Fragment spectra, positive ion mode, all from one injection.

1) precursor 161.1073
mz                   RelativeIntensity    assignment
91.054               536                  C7H7+ loss of C3H6N2
103.055              500                  C8H7+ loss of C2H6N2
115.054              1757                 C9H7+ loss of CH6N2
117.069              2380
127.054              464
128.051              345
143.073              4280                 C10H9N+•
144.081              10000                C10H10N+ loss of NH3
145.084              1261
155.060              587
Result: [M+H]+ of C10H12N2, probably Tryptamine, NCCc1c[nH]c2ccccc12. Estimated probability 0.83. tR 3.0 min.
Ranked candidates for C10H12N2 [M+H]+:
Tryptamine, NCCc1c[nH]c2ccccc12 (83%)
not listed (17%)

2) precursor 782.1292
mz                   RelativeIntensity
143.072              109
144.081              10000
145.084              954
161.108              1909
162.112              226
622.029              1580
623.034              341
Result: Small ions: 161.108 C10H13N2+, 144.081 C10H10N+. No formula scored well. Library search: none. tR 3.0 min.

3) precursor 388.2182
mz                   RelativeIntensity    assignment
70.065               1173                 C4H8N+
72.081               1298                 C4H10N+
84.081               1038                 C5H10N+
101.071              691                  C4H9N2O+
129.102              10000                C6H13N2O+
136.076              1001                 C8H10NO+
157.098              3994
167.081              691                  C8H11N2O2+
214.117              1583
251.140              938                  C13H19N2O3+ loss of C3H11N3O3
Result: C16H30N5O6+; most likely C16H29N5O6 as [M+H]+. No structure assigned. A better scan would help confirm this. Estimated probability 0.87. tR 3.1 min.

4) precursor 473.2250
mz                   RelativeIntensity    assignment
116.071              1406                 C5H10NO2+
166.050              291
195.077              6152                 C9H11N2O3+
196.080              606
213.087              369
223.071              10000                C10H11N2O4+
224.074              1320
232.145              324
294.145              1034                 C14H20N3O4+ loss of C6H13NO5
322.139              757                  C15H20N3O5+ loss of C5H13NO4
Result: Tentative composition C20H33N4O9+. This ion alone may not settle the call. Estimated probability 0.62. tR 3.1 min.

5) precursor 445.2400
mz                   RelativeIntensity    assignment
72.080               1331                 C4H10N+
116.071              580                  C5H10NO2+
129.102              10000                C6H13N2O+
130.106              930
133.060              1219                 C4H9N2O3+
157.097              7793                 C7H13N2O2+
214.119              5327                 C9H16N3O3+
267.183              1136                 C15H25NO3+•
271.140              928                  C11H19N4O4+ loss of C7H14N2O3
285.191              1761                 C13H25N4O3+ loss of C5H8N2O4
Result: Tentative composition C18H33N6O7+. This spectrum alone may not be enough to confirm it. Estimated probability 0.72. tR 3.0 min.

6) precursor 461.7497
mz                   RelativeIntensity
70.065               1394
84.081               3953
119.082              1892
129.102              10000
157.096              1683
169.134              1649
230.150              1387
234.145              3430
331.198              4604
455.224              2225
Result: Small ions: 169.134 C9H17N2O+, 129.102 C6H13N2O+, 119.082 C4H11N2O2+, 84.081 C5H10N+, 70.065 C4H8N+. Often a marker: 84.081 (lysine or pipecolate immonium); isomers are possible. No formula scored well. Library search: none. tR 3.2 min.

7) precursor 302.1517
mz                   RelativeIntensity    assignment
86.097               2371                 C5H12N+
132.066              3257                 C5H10NO3+ loss of C11H10N2
143.119              1334                 C7H15N2O+ loss of C9H5NO2
148.075              2810                 C9H10NO+ loss of C7H10N2O2
167.154              1097
180.081              2260                 C13H10N+ loss of C3H10N2O3
213.162              1107
243.113              10000                C14H15N2O2+ loss of C2H5NO
244.117              1254
255.169              1532
Result: Tentative composition C16H20N3O3+. A better scan would help confirm this. Estimated probability 0.69. tR 3.0 min.

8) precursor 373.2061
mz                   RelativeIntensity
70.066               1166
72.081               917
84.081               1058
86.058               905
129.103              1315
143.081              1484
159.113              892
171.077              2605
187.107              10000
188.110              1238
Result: Possibly a dimer of the ion at 187.107. Small ions: 159.113 C7H15N2O2+, 143.081 C6H11N2O2+, 84.081 C5H10N+, 72.081 C4H10N+, 70.066 C4H8N+. No formula scored well. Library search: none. tR 3.0 min.

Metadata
Organism: Acinonyx jubatus
Instrument: maXis
Sample metadata: treatment: diet change to new meat diet; time: DAY 2; health: healthy; material: feces; method: C18 positive ESI maXis
Dataset: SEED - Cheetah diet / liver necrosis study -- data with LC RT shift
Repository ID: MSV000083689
